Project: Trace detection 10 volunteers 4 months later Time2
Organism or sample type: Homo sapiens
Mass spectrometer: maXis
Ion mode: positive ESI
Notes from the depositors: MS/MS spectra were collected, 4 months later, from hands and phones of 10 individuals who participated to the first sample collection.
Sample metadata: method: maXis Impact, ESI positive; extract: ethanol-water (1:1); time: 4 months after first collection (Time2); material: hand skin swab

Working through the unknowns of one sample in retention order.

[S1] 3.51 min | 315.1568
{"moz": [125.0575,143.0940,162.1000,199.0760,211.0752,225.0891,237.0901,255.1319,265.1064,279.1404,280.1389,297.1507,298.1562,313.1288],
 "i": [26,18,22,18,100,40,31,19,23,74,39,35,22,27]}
Best ion formula, uncertain: C19H23O4+. Some main peaks are unassigned, so the spectrum may be mixed.

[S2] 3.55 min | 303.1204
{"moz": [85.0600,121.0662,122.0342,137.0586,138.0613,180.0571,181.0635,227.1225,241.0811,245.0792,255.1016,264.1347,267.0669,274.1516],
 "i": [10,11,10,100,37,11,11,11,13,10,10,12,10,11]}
Best ion formula, uncertain: C17H19O5+. This scan alone may not settle the call.
Peak assignments: 121.0662: C8H9O+; 137.0586: C8H9O2+; 181.0635: C13H9O+; 245.0792: C14H13O4+; 255.1016: C16H15O3+

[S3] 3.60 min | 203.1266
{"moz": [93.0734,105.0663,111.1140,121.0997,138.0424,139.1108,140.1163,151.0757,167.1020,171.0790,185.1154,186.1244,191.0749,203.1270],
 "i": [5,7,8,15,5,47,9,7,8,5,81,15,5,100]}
Ion formula C10H19O4+; adduct and structure open. This scan alone may not settle the call.
Peak assignments: 121.0997: C9H13+; 139.1108: C9H15O+; 151.0757: C9H11O2+; 185.1154: C10H17O3+; 203.1270: precursor

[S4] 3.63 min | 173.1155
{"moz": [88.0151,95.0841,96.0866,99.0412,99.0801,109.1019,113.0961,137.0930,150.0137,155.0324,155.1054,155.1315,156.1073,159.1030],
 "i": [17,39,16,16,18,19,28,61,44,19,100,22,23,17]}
C9H17O3+; most likely C9H16O3 as [M+H]+. No structure assigned.

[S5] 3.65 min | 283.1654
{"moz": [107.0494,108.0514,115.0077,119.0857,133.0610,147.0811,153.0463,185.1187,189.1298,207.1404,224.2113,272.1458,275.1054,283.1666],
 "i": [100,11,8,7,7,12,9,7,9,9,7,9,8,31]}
Best ion formula, uncertain: C19H23O2+. This scan alone may not settle the call.
Peak assignments: 107.0494: C7H7O+; 119.0857: C9H11+; 147.0811: C10H11O+; 283.1666: precursor

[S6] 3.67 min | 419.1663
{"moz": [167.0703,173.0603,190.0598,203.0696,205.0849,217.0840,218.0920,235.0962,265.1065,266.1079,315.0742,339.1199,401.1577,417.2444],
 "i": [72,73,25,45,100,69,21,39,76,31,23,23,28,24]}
[M+H]+ of C22H26O8; probably syringaresinol, COc1cc(C2OCC3C(c4cc(OC)c(O)c(OC)c4)OCC23)cc(OC)c1O or a near isomer.
Structure candidates for C22H26O8 [M+H]+, most likely first: syringaresinol, COc1cc(C2OCC3C(c4cc(OC)c(O)c(OC)c4)OCC23)cc(OC)c1O, p=35%; other, p=65%
Peak assignments: 167.0703: C9H11O3+; 173.0603: C11H9O2+; 203.0696: C12H11O3+; 205.0849: C12H13O3+; 217.0840: C13H13O3+; 235.0962: C13H15O4+; 265.1065: C14H17O5+; 339.1199: C20H19O5+; 401.1577: C22H25O7+

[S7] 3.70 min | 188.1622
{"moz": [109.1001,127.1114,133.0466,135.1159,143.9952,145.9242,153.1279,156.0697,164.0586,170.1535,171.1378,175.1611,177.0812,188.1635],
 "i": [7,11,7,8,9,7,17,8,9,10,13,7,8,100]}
Best ion formula, uncertain: C10H22NO2+. This scan alone may not settle the call.

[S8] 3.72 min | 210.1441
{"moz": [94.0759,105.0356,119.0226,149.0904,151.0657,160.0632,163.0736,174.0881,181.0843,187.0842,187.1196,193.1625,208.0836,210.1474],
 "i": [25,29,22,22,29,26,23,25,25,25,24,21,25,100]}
Best ion formula, uncertain: C10H21NNaO2+. Another ion of the same compound would help confirm this. Some main peaks are unassigned, so the spectrum may be mixed.

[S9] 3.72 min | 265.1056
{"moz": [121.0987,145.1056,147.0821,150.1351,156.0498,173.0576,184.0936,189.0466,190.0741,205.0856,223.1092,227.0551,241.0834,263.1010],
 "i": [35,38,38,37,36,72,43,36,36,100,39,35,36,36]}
Ion formula C14H17O5+; adduct and structure open. This scan alone may not settle the call. Some main peaks are unassigned, so the spectrum may be mixed.

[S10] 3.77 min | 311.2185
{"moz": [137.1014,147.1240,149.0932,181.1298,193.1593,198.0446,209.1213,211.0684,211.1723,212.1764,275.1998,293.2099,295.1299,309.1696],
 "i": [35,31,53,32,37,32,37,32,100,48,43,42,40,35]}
Best ion formula, uncertain: C18H31O4+. This scan alone may not settle the call. Some main peaks are unassigned, so the spectrum may be mixed.

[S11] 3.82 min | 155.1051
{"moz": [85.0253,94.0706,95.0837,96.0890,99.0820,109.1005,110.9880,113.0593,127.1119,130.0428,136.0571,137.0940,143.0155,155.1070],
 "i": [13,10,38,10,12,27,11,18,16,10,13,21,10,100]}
C9H15O2+; most likely C9H14O2 as [M+H]+. No structure assigned. This scan alone may not settle the call.
Structure candidates for C9H14O2 [M+H]+, most likely first: Octahydrocoumarin, trans-(-)-, O=C1CCC2CCCCC2O1, p=27%; 5-pent-1-enyloxolan-2-one, CCCC=CC1CCC(=O)O1, p=15%; 5-(3-methylbut-1-enyl)oxolan-2-one, CC(C)C=CC1CCC(=O)O1, p=4%; other, p=54%
Peak assignments: 95.0837: C7H11+; 99.0820: C6H11O+; 109.1005: C8H13+; 113.0593: C6H9O2+; 127.1119: C8H15O+; 137.0940: C9H13O+; 155.1070: precursor

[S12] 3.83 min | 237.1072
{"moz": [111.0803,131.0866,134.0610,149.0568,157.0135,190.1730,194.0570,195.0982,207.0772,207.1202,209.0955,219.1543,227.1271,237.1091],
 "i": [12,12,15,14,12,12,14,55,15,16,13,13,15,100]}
Best ion formula, uncertain: C11H18NaO4+. Another ion of the same compound would help confirm this.

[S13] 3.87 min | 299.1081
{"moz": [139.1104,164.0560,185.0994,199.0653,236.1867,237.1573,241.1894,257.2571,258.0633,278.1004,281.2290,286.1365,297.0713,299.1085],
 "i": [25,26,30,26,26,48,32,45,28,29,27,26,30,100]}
Best ion formula, uncertain: C12H20NaO7+. Another ion of the same compound would help confirm this. Some main peaks are unassigned, so the spectrum may be mixed.

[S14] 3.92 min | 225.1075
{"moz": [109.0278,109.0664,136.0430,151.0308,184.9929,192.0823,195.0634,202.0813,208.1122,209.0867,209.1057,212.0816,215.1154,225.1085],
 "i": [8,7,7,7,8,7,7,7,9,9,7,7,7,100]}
Best ion formula, uncertain: C10H18NaO4+. Another ion of the same compound would help confirm this.

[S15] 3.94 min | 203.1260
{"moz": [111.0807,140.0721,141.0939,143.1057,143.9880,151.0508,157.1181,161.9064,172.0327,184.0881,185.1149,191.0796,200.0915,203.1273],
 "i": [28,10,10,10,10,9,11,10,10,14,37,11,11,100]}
Best ion formula, uncertain: C10H19O4+. This scan alone may not settle the call.

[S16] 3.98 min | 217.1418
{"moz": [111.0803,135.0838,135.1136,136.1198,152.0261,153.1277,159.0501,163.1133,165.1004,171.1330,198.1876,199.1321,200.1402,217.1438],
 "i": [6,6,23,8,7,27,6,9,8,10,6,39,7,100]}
Best ion formula, uncertain: C11H21O4+.

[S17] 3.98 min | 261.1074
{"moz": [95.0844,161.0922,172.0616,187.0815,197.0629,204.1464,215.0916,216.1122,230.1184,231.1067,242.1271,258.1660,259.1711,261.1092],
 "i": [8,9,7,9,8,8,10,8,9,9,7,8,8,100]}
Best ion formula, uncertain: C13H18NaO4+. Another ion of the same compound would help confirm this.

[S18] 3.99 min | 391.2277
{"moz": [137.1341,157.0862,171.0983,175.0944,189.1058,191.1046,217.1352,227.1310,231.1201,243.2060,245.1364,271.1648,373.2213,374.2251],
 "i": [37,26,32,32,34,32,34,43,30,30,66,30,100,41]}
Tentatively Lubiprostone, CCCCC(F)(F)C1(O)CCC2C(CC(=O)C2CCCCCCC(=O)O)O1 (C20H32F2O5, [M+H]+).
Structure candidates for C20H32F2O5 [M+H]+, most likely first: Lubiprostone, CCCCC(F)(F)C1(O)CCC2C(CC(=O)C2CCCCCCC(=O)O)O1, p=58%; other, p=42%
Peak assignments: 137.1341: C10H17+; 157.0862: C8H13O3+; 171.0983: C10H13F2+; 189.1058: C13H14F+; 191.1046: C12H15O2+; 227.1310: C9H20FO5+; 373.2213: C20H31F2O4+

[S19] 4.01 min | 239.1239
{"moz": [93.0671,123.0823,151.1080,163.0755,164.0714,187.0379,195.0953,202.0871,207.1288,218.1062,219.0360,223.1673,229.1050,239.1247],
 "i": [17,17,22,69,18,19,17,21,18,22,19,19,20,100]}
Best ion formula, uncertain: C11H20NaO4+. Another ion of the same compound would help confirm this. Some main peaks are unassigned, so the spectrum may be mixed.

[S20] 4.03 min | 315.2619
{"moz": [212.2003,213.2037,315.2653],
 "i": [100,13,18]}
Tentatively 2-[3-(decanoylamino)propyl-dimethylazaniumyl]acetate, CCCCCCCCCC(=O)NCCC[N+](C)(C)CC(=O)[O-] (C17H34N2O3, [M+H]+).
Structure candidates for C17H34N2O3 [M+H]+, most likely first: 2-[3-(decanoylamino)propyl-dimethylazaniumyl]acetate, CCCCCCCCCC(=O)NCCC[N+](C)(C)CC(=O)[O-], p=54%; other, p=46%
Peak assignments: 212.2003: C13H26NO+; 315.2653: precursor

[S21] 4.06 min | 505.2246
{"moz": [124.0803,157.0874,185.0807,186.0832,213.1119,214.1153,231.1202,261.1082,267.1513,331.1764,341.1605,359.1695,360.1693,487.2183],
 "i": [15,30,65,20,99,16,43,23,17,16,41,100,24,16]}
Best ion formula, uncertain: C23H37O12+.
Peak assignments: 157.0874: C8H13O3+; 185.0807: C9H13O4+; 213.1119: C11H17O4+; 231.1202: C11H19O5+; 331.1764: C16H27O7+; 341.1605: C17H25O7+; 359.1695: C17H27O8+; 487.2183: C23H35O11+

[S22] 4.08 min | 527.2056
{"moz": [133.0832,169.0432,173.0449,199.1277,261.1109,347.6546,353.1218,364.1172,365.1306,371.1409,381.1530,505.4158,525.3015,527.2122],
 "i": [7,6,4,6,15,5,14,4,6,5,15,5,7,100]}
Ion formula C23H36NaO12+; adduct and structure open. Another ion of the same compound would help confirm this.

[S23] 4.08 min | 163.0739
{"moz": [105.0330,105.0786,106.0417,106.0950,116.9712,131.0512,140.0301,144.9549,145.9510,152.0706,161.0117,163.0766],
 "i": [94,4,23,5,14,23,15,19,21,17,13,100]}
Best ion formula, uncertain: C10H11O2+. This scan alone may not settle the call.

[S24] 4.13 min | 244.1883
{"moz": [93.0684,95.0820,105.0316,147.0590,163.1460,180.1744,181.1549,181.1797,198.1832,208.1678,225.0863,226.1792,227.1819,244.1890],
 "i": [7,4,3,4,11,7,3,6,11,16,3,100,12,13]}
Best ion formula, uncertain: C13H26NO3+.
Peak assignments: 93.0684: C7H9+; 180.1744: C12H22N+; 198.1832: C12H24NO+; 208.1678: C13H22NO+; 226.1792: C13H24NO2+; 244.1890: precursor

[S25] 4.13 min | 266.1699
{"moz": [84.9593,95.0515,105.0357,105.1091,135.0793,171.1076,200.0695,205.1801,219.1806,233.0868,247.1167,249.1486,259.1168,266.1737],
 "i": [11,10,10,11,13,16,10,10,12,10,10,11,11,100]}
Best ion formula, uncertain: C13H25NNaO3+. Another ion of the same compound would help confirm this.

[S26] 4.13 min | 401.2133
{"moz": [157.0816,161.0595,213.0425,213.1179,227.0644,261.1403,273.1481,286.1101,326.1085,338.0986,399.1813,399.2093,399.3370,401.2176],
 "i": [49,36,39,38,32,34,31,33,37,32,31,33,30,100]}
Best ion formula, uncertain: C20H33O8+. Another ion of the same compound would help confirm this. Some main peaks are unassigned, so the spectrum may be mixed.

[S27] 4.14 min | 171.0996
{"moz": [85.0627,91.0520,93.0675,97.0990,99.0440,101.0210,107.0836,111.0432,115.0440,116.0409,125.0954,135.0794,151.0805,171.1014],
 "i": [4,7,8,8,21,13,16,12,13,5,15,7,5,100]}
C9H15O3+; most likely C9H14O3 as [M+H]+. No structure assigned.

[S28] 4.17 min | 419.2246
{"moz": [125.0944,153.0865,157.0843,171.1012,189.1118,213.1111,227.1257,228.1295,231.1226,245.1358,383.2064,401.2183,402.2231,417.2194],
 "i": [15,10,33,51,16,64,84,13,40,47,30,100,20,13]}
Best ion formula, uncertain: C20H35O9+.
Peak assignments: 125.0944: C8H13O+; 157.0843: C8H13O3+; 171.1012: C9H15O3+; 189.1118: C9H17O4+; 213.1111: C11H17O4+; 227.1257: C12H19O4+; 231.1226: C11H19O5+; 245.1358: C12H21O5+; 383.2064: C20H31O7+; 401.2183: C20H33O8+

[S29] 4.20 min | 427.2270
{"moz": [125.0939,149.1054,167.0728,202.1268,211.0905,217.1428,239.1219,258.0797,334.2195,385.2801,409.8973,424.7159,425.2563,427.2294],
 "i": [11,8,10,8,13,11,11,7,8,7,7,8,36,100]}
Ion formula C20H36NaO8+; adduct and structure open. Another ion of the same compound would help confirm this.
